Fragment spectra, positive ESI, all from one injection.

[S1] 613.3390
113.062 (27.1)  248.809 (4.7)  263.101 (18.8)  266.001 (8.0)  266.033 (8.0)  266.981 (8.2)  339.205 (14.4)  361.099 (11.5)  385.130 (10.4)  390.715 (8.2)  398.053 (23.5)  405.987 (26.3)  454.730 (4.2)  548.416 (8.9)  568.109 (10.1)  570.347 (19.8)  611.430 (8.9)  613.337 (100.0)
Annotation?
Best ion formula, uncertain: C26H54NaO14+. This ion alone may not settle the call. Retention time: 3.0 min.

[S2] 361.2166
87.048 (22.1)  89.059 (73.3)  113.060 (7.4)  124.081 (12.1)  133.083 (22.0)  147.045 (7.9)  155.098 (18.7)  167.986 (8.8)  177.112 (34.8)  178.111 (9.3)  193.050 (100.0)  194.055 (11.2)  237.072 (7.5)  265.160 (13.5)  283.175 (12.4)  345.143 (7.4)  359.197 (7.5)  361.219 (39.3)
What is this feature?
Small ions: 89.059 C4H9O2+. Often a marker: 89.059 (polyethylene glycol unit); isomers are possible. No confident formula. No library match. Retention time: 3.1 min.

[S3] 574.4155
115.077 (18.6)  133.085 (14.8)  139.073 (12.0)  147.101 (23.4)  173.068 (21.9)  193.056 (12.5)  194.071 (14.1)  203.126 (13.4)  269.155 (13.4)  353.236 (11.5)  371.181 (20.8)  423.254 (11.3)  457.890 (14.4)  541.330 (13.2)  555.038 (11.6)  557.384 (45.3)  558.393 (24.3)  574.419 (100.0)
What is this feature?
Small ions: 115.077 C6H11O2+. No confident formula. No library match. Retention time: 4.2 min.

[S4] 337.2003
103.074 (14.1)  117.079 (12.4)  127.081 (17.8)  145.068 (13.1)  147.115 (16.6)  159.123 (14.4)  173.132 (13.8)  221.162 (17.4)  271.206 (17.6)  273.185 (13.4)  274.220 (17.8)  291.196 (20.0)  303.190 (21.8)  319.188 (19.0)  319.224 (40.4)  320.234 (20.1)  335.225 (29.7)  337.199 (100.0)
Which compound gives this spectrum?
Losses from the precursor: H2O to 319.188, CH2O2 to 291.196, CH2O2 + H2O to 273.185. No confident formula. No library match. Retention time: 4.3 min.

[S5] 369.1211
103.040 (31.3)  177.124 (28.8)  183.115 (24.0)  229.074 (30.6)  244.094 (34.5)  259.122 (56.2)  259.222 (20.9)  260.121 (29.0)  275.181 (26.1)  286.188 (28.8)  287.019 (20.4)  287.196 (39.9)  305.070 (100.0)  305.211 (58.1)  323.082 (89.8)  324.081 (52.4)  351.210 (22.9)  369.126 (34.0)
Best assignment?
Best ion formula, uncertain: C17H22ClN2O5+. Retention time: 4.4 min.

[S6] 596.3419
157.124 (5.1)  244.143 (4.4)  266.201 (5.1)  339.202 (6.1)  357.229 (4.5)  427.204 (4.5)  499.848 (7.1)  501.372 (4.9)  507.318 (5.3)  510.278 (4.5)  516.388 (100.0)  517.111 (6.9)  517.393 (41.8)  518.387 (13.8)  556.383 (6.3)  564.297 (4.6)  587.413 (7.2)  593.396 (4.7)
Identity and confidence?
Losses from the precursor: SO3 to 516.388. Small ions: 157.124 C9H17O2+. No confident formula. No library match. Retention time: 5.3 min.

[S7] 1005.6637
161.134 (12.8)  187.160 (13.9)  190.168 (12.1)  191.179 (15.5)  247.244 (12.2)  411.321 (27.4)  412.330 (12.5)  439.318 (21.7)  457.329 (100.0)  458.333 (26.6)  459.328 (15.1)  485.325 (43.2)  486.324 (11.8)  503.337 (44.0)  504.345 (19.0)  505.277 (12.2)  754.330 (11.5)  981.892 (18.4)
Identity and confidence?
Best ion formula, uncertain: C60H93O12+. This ion alone may not settle the call. Retention time: 5.5 min.
Annotated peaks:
  m/z 191.179 C14H23+
  m/z 247.244 C18H31+
  m/z 411.321 C28H43O2+
  m/z 439.318 C29H43O3+
  m/z 457.329 C29H45O4+
  m/z 503.337 C30H47O6+

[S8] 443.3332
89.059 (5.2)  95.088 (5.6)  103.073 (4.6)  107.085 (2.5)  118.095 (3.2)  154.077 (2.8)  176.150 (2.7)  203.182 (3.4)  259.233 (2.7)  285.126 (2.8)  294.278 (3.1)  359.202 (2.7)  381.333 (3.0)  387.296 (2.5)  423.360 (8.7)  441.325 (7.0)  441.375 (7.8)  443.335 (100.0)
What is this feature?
Best ion formula, uncertain: C23H48NaO6+. This ion alone may not settle the call. Retention time: 6.7 min.

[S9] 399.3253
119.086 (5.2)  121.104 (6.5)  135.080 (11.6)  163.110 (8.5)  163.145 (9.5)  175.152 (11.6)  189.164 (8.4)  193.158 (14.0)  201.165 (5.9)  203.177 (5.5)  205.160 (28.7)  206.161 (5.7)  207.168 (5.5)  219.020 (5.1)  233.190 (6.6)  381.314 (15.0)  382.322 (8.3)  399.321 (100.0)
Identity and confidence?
Best ion formula, uncertain: C27H43O2+. Retention time: 6.7 min.
Annotated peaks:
  m/z 119.086 C9H11+
  m/z 135.080 C9H11O+
  m/z 163.110 C11H15O+
  m/z 189.164 C14H21+
  m/z 193.158 C13H21O+
  m/z 201.165 C15H21+
  m/z 203.177 C15H23+
  m/z 205.160 C14H21O+
  m/z 233.190 C16H25O+
  m/z 381.314 C27H41O+
  m/z 399.321 precursor

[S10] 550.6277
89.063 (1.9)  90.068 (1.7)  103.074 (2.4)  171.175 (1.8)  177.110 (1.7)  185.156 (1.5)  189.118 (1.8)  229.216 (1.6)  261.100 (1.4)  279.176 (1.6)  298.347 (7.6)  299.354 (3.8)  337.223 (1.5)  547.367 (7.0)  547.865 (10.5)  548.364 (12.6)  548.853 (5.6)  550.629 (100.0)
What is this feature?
Best ion formula, uncertain: C38H80N+. Retention time: 7.0 min.

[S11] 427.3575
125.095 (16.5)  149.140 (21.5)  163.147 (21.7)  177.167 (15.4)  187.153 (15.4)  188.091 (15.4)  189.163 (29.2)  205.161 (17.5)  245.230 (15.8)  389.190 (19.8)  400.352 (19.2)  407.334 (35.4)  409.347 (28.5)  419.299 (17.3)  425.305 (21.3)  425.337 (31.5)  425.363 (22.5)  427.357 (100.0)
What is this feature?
Best ion formula, uncertain: C29H47O2+. Some main peaks are unassigned, so the spectrum may be mixed. Retention time: 7.1 min.

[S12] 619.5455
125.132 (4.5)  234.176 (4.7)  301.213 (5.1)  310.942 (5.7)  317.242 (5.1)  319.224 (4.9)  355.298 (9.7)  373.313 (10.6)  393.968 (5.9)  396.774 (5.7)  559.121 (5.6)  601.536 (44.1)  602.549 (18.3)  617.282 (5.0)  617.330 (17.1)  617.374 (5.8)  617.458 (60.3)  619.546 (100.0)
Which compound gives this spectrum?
Losses from the precursor: H2O to 601.536. Small ions: 125.132 C9H17+. No confident formula. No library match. Retention time: 7.7 min.

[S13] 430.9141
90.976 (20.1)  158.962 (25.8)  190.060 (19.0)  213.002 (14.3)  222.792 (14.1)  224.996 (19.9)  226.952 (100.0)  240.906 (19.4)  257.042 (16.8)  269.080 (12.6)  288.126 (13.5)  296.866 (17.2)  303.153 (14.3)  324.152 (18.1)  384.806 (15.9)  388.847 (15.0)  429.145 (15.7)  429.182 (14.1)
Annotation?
Likely inorganic or metal-containing ion. A better scan would help confirm this. Retention time: 10.0 min.

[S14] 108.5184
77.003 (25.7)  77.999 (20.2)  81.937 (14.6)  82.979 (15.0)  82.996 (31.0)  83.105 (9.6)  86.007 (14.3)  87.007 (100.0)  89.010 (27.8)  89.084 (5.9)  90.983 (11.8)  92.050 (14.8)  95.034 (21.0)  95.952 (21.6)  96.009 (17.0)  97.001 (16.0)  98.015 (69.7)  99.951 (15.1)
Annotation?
No confident formula. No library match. Retention time: 10.0 min.

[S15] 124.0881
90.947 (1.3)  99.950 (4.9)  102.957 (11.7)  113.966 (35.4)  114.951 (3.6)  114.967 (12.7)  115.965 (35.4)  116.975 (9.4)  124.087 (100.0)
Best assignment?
Best ion formula, uncertain: C6H10N3+. A better scan would help confirm this. Retention time: 10.0 min.

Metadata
Organism: Homo sapiens
MS platform: maXis
Preparation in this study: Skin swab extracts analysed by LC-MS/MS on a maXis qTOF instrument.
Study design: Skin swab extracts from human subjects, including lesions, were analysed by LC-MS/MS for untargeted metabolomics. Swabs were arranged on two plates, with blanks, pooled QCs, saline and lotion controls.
Sample: material: skin swab extract
Data set: skin swabs
Tags: skin swabs, lesions
